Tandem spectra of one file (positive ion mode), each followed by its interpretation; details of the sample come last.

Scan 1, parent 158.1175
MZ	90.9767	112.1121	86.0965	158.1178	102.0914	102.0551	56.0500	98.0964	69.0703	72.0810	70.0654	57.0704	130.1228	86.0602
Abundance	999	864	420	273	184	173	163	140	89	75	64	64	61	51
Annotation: C8H16NO2+; most likely C8H15NO2 as [M+H]+. No structure assigned. Elutes at 558 s.
Assigned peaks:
m/z 158.1178 C8H16NO2+ (precursor)
m/z 130.1228 C7H16NO+ (loss of CO)
m/z 112.1121 C7H14N+ (loss of CH2O2)
m/z 102.0914 C5H12NO+ (loss of C3H4O)
m/z 102.0551 C4H8NO2+ (loss of C4H8)
m/z 98.0964 C6H12N+ (loss of C2H4O2)
m/z 86.0965 C5H12N+ (loss of C3H4O2)
m/z 86.0602 C4H8NO+ (loss of C4H8O)
m/z 72.0810 C4H10N+ (loss of C4H6O2)
m/z 70.0654 C4H8N+ (loss of C4H8O2)
m/z 69.0703 C5H9+ (loss of C3H7NO2)
m/z 57.0704 C4H9+
m/z 56.0500 C3H6N+
Candidates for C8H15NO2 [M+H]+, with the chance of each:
2-(ethenylamino)-4-methylpentanoic acid, C=CNC(CC(C)C)C(=O)O (0.07)
2-methyl-4-(2-methylpropyl)-1,3-oxazolidin-5-one, CC(C)CC1NC(C)OC1=O (0.07)
other (0.86)

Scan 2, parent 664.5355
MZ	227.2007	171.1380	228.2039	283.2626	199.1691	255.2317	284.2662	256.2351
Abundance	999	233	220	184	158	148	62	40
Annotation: [M+NH4]+ of C36H70O9; a weak lead is CCCCCCCCCCCCCCCC(=O)OCCOCCOCCOCCOCCOCCOC(=O)CCCCCCC or something close to it. Elutes at 568 s.
Assigned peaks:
m/z 283.2626 C18H35O2+
m/z 255.2317 C16H31O2+
m/z 227.2007 C14H27O2+
m/z 199.1691 C12H23O2+
m/z 171.1380 C10H19O2+
Candidates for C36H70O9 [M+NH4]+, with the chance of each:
CCCCCCCCCCCCCCCC(=O)OCCOCCOCCOCCOCCOCCOC(=O)CCCCCCC (0.29)
CCCCCCCCCCCC(=O)OCCOCCOCCOCCOCCOCCOC(=O)CCCCCCCCCCC (0.28)
CCCCCCCCCCCCCC(=O)OCCOCCOCCOCCOCCOCCOC(=O)CCCCCCCCC (in silico) (0.04)
other (0.39)

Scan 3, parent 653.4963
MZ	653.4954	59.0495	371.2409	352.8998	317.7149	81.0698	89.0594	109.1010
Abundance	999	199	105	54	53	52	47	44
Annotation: Candidate ion formulas, none certain: C38H69O8+, score 0.58. Top candidate: [M+H]+ of C38H68O8. Assuming C38H69O8+: fragment formulas: 371.2409 C20H35O6+, 109.1010 C8H13+, 81.0698 C6H9+, 59.0495 C3H7O+. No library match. Elutes at 564 s.

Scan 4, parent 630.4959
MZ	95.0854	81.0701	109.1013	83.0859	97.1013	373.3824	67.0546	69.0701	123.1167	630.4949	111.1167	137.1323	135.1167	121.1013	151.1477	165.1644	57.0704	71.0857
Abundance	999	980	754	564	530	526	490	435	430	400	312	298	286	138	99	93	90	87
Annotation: Best ion formula, uncertain: C35H68NO8+. Another ion of the same compound would help confirm this. Elutes at 558 s.
Assigned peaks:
m/z 630.4949 C35H68NO8+ (precursor)
m/z 373.3824 C27H49+
m/z 165.1644 C12H21+
m/z 151.1477 C11H19+
m/z 137.1323 C10H17+
m/z 135.1167 C10H15+
m/z 123.1167 C9H15+
m/z 121.1013 C9H13+
m/z 111.1167 C8H15+
m/z 109.1013 C8H13+
m/z 97.1013 C7H13+
m/z 95.0854 C7H11+
m/z 83.0859 C6H11+
m/z 81.0701 C6H9+
m/z 71.0857 C5H11+
m/z 69.0701 C5H9+
m/z 67.0546 C5H7+
m/z 57.0704 C4H9+

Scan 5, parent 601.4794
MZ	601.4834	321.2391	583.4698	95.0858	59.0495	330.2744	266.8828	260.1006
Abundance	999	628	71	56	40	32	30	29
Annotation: Best ion formula, uncertain: C36H66NaO5+. Elutes at 561 s.
Assigned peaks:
m/z 601.4834 C36H66NaO5+ (precursor)
m/z 583.4698 C36H64NaO4+ (loss of H2O)
m/z 321.2391 C18H34NaO3+
m/z 95.0858 C7H11+
m/z 59.0495 C3H7O+
Candidates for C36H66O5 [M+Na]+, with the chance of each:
CCCCOC(C=CCCCCCCCCCCC=O)OC(C=CCCCCCCCCCCC=O)OCCCC (0.06)
12-hexoxy-12-(1-hexoxy-12-oxododec-2-enoxy)dodec-10-enal, CCCCCCOC(C=CCCCCCCCCC=O)OC(C=CCCCCCCCCC=O)OCCCCCC (0.03)
CCCCCCC(CC=CCCCCCCCC(=O)O)OC(CC=CCCCCCCCC(=O)O)CCCCCC (0.03)
other (0.88)

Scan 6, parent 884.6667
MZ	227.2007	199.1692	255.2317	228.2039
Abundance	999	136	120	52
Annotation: C46H94NO14+; most likely C46H90O14 as [M+NH4]+. No structure assigned. Elutes at 557 s.
Assigned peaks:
m/z 255.2317 C16H31O2+
m/z 227.2007 C14H27O2+
m/z 199.1692 C12H23O2+
Candidates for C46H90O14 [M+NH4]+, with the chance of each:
CCCCCCCCCCCC(=O)OCCOCCOCCOCCOCCOCCOCCOCCOCCOCCOCCOC(=O)CCCCCCCCCCC (0.30)
CCCCCCCCCCCCCC(=O)OCCOCCOCCOCCOCCOCCOCCOCCOCCOCCOCCOC(=O)CCCCCCCCC (in silico) (0.08)
other (0.62)

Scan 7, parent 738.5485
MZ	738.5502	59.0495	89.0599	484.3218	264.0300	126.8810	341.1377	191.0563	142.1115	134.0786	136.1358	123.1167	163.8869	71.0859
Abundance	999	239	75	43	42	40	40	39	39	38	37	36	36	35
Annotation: A weak lead: HexCer 34:1;O3, C40H77NO9, [M+Na]+. Another ion of the same compound would help confirm this. Elutes at 558 s.
Assigned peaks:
m/z 738.5502 C40H77NNaO9+ (precursor)
m/z 123.1167 C9H15+
m/z 71.0859 C5H11+
m/z 59.0495 C3H7O+

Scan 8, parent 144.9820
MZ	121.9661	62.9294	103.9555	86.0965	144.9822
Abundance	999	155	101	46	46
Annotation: Reads as inorganic or metal-containing ion. Elutes at 561 s.

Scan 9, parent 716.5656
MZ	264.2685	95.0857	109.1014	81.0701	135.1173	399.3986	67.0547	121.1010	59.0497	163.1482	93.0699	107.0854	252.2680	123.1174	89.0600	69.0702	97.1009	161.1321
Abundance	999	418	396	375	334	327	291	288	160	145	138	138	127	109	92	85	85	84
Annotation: A weak lead: HexCer 34:1;O3, C40H77NO9, [M+H]+. Elutes at 559 s.
Assigned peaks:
m/z 264.2685 C18H34N+
m/z 252.2680 C17H34N+
m/z 163.1482 C12H19+
m/z 161.1321 C12H17+
m/z 135.1173 C10H15+
m/z 123.1174 C9H15+
m/z 121.1010 C9H13+
m/z 109.1014 C8H13+
m/z 107.0854 C8H11+
m/z 97.1009 C7H13+
m/z 95.0857 C7H11+
m/z 93.0699 C7H9+
m/z 81.0701 C6H9+
m/z 69.0702 C5H9+
m/z 67.0547 C5H7+
m/z 59.0497 C3H7O+

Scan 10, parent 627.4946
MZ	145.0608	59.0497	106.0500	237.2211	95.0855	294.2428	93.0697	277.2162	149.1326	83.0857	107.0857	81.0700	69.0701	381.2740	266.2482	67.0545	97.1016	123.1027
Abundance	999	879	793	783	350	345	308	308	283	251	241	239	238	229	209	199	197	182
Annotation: C35H67N2O7+; most likely C35H66N2O7 as [M+H]+. No structure assigned. This scan alone may not settle the call. Elutes at 563 s.
Assigned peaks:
m/z 381.2740 C21H37N2O4+
m/z 294.2428 C18H32NO2+
m/z 277.2162 C18H29O2+
m/z 266.2482 C17H32NO+
m/z 237.2211 C16H29O+
m/z 149.1326 C11H17+
m/z 145.0608 C5H9N2O3+
m/z 107.0857 C8H11+
m/z 106.0500 C3H8NO3+
m/z 97.1016 C7H13+
m/z 95.0855 C7H11+
m/z 93.0697 C7H9+
m/z 83.0857 C6H11+
m/z 81.0700 C6H9+
m/z 69.0701 C5H9+
m/z 67.0545 C5H7+
m/z 59.0497 C3H7O+

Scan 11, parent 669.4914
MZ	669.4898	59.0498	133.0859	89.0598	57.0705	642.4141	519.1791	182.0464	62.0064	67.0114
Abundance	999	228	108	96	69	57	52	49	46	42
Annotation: Best ion formula, uncertain: C36H70NaO9+. Another ion of the same compound would help confirm this. Elutes at 557 s.
Assigned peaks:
m/z 669.4898 C36H70NaO9+ (precursor)
m/z 59.0498 C3H7O+
m/z 57.0705 C4H9+

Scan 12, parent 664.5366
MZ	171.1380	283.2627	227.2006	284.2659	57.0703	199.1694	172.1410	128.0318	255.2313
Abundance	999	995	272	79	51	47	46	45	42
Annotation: [M+NH4]+ of C36H70O9; a weak lead is CCCCCCCCCCCCCCCC(=O)OCCOCCOCCOCCOCCOCCOC(=O)CCCCCCC or something close to it. Elutes at 569 s.
Assigned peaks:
m/z 283.2627 C18H35O2+
m/z 255.2313 C16H31O2+
m/z 227.2006 C14H27O2+
m/z 199.1694 C12H23O2+
m/z 171.1380 C10H19O2+
m/z 57.0703 C4H9+
Candidates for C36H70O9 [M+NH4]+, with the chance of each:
CCCCCCCCCCCCCCCC(=O)OCCOCCOCCOCCOCCOCCOC(=O)CCCCCCC (0.29)
CCCCCCCCCCCC(=O)OCCOCCOCCOCCOCCOCCOC(=O)CCCCCCCCCCC (0.28)
CCCCCCCCCCCCCC(=O)OCCOCCOCCOCCOCCOCCOC(=O)CCCCCCCCC (in silico) (0.04)
other (0.39)

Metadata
Source: Homo sapiens
Mass spectrometer: Q Exactive
Study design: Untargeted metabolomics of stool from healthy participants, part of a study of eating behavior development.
Run details: material: stool; method: C18 RP-UHPLC, Q Exactive, positive mode; extract: ethanol-water (9:1); clinical group: healthy
Dataset: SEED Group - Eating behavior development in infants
Tags: Metabolomics
